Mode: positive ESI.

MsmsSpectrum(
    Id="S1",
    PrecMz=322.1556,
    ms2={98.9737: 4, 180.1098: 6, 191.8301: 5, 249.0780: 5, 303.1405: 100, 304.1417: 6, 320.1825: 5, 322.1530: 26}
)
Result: Best ion formula, uncertain: C19H20N3O2+. A better scan would help confirm this. Retention 2.2 min.

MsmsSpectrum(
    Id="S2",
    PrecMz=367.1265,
    ms2={97.9923: 7, 163.0237: 7, 189.0431: 18, 200.1071: (8, "C13H14NO+"), 207.0453: 14, 239.0058: 10, 242.1082: 9, 248.8990: 6, 251.0801: (21, "C15H11N2O2+"), 274.0892: 7, 275.1346: 6, 277.0887: 27, 277.9448: 6, 278.1025: (12, "C14H16NO5+ (C6H3N lost)"), 294.0997: 8, 313.1087: 5, 321.1245: (100, "C19H17N2O3+ (CH2O2 lost)"), 321.2019: 7, 321.7732: 5, 322.1250: 23, 323.1326: 17, 327.0255: 5, 337.2122: 6, 342.9444: 8, 357.2344: 6, 364.8918: 9, 365.1733: 7, 367.1249: (7, "precursor")}
)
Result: Best ion formula, uncertain: C20H19N2O5+. A better scan would help confirm this. Retention 2.3 min.

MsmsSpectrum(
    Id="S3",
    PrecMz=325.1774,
    ms2={87.9687: 3, 89.0636: 3, 101.0596: (4, "C5H9O2+"), 103.0319: 4, 130.0917: 3, 163.0989: (5, "C10H13NO+•"), 164.0841: 3, 168.0719: 3, 183.9988: 4, 189.0800: 3, 189.1068: 4, 196.1212: (3, "C10H16N2O2+•"), 200.9551: 4, 204.9773: 3, 206.1305: (4, "C13H18O2+•"), 207.1118: (30, "C11H15N2O2+"), 208.0989: 3, 236.1268: (4, "C13H18NO3+ (C3H7NO2 lost)"), 237.1509: 3, 252.0597: 4, 259.8487: 3, 267.1206: (4, "C14H19O5+ (C2H6N2 lost)"), 270.9113: 3, 277.2170: 5, 289.8733: 3, 296.9894: 3, 323.1387: 5, 325.1743: (100, "precursor")}
)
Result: Best ion formula, uncertain: C16H25N2O5+. A better scan would help confirm this. Retention 2.3 min.

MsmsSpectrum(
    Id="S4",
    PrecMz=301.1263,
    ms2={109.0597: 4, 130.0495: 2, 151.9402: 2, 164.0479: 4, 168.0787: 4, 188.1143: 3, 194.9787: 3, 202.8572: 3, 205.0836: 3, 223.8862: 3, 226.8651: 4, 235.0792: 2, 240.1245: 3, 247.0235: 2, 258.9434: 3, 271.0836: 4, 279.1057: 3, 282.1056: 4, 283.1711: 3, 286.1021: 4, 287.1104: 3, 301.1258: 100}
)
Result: Best ion formula, uncertain: C12H22NaO7+. This ion alone may not settle the call. Retention 2.5 min.

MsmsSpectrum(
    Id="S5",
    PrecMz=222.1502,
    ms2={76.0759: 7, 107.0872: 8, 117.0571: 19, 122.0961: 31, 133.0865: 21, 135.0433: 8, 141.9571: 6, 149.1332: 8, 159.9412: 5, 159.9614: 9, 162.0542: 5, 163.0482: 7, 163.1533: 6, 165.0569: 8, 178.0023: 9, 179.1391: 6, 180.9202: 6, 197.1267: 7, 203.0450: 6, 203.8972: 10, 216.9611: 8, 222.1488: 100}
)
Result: Best ion formula, uncertain: C13H20NO2+. A better scan would help confirm this. Retention 2.2 min.

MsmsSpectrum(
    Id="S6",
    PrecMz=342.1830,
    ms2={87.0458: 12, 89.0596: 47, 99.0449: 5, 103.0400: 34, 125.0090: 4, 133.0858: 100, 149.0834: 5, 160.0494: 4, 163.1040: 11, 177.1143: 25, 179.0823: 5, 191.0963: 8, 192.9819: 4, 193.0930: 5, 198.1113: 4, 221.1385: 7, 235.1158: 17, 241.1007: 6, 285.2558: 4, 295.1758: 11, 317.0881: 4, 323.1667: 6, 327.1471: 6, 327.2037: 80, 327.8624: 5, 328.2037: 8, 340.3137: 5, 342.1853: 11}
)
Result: Probably not a sample metabolite as such: magnesium adduct ion, MgC18H28N3S+. Retention 2.5 min.

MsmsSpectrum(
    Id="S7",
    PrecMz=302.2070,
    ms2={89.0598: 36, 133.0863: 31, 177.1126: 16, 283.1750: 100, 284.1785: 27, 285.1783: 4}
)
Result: Probably not a sample metabolite as such: magnesium adduct ion, MgC16H31O2Na+. Retention 2.3 min.

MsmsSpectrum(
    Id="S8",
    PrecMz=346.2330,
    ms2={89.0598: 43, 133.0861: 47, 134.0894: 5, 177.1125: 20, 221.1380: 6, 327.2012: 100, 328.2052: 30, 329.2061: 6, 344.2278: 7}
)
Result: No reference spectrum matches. No confident formula. Small ions: 133.0861 C6H13O3+, 89.0598 C4H9O2+. Possible markers: 133.0861 (polyethylene glycol unit), 89.0598 (polyethylene glycol unit). Retention 2.4 min.

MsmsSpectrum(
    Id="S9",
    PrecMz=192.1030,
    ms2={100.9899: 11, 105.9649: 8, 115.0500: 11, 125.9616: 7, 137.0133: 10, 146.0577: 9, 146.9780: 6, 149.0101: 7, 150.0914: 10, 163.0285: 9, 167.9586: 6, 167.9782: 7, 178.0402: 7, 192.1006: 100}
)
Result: Best ion formula, uncertain: C11H14NO2+. A better scan would help confirm this. Retention 2.5 min.

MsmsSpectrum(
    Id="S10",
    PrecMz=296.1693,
    ms2={80.0477: 7, 87.0420: 18, 103.0397: (32, "C4H7O3+"), 108.0822: 11, 111.0411: 10, 131.0724: 8, 134.0821: 10, 147.0654: (21, "C6H11O4+"), 151.0788: 9, 166.8704: 10, 177.1142: (13, "C11H15NO+•"), 180.1054: 71, 189.0662: 9, 199.0447: 11, 203.1238: 6, 205.0945: 8, 209.0959: 7, 234.8527: 7, 235.0549: 7, 242.8937: 7, 248.1004: 9, 250.0145: 7, 251.1501: 20, 252.1220: 8, 252.1559: 12, 279.1436: (100, "C12H23O7+ (NH3 lost)"), 294.1594: 8, 296.1711: (91, "precursor")}
)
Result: Best ion formula, uncertain: C12H26NO7+. A better scan would help confirm this. Retention 2.5 min.
Structure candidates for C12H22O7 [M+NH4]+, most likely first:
  1,4,7,10,13,16-hexaoxacyclooctadecan-2-one, O=C1COCCOCCOCCOCCOCCO1 (0.40)
  something else (0.60)

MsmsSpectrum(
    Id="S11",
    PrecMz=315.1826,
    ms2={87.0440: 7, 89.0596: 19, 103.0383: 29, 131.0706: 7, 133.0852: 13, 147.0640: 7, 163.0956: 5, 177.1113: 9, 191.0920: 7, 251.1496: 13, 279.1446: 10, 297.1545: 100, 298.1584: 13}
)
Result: Probably not a sample metabolite as such: magnesium adduct ion, MgC15H31O3S+. Retention 2.3 min.

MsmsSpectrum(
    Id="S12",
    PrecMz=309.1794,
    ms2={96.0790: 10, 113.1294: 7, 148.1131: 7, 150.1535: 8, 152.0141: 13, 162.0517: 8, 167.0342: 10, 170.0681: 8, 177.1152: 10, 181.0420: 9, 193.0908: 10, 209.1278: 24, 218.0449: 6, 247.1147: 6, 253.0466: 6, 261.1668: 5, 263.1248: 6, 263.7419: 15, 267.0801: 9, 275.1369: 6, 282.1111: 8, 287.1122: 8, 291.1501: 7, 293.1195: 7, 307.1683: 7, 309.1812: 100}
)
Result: Best ion formula, uncertain: C16H25N2O4+. A better scan would help confirm this. Retention 2.5 min.

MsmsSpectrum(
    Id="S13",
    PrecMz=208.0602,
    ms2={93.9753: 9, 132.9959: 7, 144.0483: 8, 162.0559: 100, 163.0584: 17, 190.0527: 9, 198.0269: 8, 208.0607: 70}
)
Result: The ion is C10H10NO4+. A better scan would help confirm this. Retention 2.2 min.

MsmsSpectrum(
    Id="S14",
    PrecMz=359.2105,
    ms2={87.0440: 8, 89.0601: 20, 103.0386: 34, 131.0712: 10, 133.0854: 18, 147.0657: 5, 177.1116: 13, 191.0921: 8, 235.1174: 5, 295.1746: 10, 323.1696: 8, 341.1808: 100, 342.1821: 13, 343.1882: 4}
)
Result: Probably not a sample metabolite as such: magnesium adduct ion, MgC17H35O4S+. Retention 2.4 min.

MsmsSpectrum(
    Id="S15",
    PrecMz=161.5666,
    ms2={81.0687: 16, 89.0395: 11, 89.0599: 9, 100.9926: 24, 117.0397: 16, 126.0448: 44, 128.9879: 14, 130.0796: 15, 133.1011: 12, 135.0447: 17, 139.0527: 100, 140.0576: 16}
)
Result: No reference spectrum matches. No confident formula. Retention 2.3 min.

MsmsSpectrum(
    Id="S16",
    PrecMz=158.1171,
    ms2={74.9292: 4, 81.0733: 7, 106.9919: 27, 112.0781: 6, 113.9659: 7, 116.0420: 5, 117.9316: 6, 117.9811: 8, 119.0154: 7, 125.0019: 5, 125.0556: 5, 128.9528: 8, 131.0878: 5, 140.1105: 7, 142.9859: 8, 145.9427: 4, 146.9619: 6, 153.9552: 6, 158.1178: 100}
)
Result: Best ion formula, uncertain: C8H16NO2+. Retention 2.4 min.

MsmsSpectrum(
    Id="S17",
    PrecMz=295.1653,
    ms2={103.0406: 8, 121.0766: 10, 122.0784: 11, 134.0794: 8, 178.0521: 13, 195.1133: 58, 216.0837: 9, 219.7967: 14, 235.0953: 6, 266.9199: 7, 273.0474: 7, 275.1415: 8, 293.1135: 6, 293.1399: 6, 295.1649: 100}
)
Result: Best ion formula, uncertain: C15H23N2O4+. A better scan would help confirm this. Retention 2.3 min.

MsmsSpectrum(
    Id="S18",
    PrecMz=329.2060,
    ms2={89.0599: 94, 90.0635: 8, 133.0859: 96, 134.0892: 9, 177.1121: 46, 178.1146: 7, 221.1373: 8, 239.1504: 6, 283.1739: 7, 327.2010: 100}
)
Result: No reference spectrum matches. No confident formula. Small ions: 133.0859 C6H13O3+, 89.0599 C4H9O2+. Possible markers: 133.0859 (polyethylene glycol unit), 89.0599 (polyethylene glycol unit). Retention 2.4 min.

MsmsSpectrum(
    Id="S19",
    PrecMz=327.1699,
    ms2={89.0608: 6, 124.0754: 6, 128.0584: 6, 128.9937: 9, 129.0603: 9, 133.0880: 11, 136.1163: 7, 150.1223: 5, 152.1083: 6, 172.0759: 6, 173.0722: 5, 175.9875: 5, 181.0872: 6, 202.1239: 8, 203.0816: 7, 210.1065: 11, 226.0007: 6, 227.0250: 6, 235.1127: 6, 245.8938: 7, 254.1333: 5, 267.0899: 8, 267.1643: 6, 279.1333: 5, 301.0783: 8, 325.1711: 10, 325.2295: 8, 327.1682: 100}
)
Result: Best ion formula, uncertain: C19H23N2O3+. Retention 2.2 min.

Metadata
Source: Homo sapiens
Acquired on: maXis impact HD
Extract: 90% ethanol-water
Material: stool (fecal swab)
Method: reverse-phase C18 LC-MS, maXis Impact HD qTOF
Title: American Gut Phase 1 - Metabolomics
